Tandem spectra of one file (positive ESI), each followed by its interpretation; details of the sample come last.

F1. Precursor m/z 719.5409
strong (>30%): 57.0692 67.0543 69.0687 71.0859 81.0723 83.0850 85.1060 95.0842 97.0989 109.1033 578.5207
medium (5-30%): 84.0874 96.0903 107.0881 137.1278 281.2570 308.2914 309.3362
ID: Ion formula probably C38H76N2O8P+. Elutes at 33.8 min.
Annotated peaks: 281.2570 C17H33N2O+; 95.0842 C7H11+; 83.0850 C6H11+; 71.0859 C5H11+; 69.0687 C5H9+; 67.0543 C5H7+; 57.0692 C4H9+

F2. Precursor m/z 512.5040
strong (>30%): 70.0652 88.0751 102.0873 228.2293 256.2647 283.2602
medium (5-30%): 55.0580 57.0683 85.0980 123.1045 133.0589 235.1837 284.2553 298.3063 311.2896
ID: Small ions: 88.0751 C4H10NO+, 70.0652 C4H8N+. No formula scored well. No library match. Elutes at 33.8 min.

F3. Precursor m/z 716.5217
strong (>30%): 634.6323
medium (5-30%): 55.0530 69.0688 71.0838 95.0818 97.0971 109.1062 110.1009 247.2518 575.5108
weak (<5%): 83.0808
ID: Ion formula probably C39H75NO8P+. Much of the strong signal is not assigned to this ion. Elutes at 34.0 min.

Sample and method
Sample origin: Vibrio cholerae
MS platform: 6530A Q-TOF LC/MS
Strain: O1 El Tor A1552 smooth variant
Medium: Lysogeny Broth
Study: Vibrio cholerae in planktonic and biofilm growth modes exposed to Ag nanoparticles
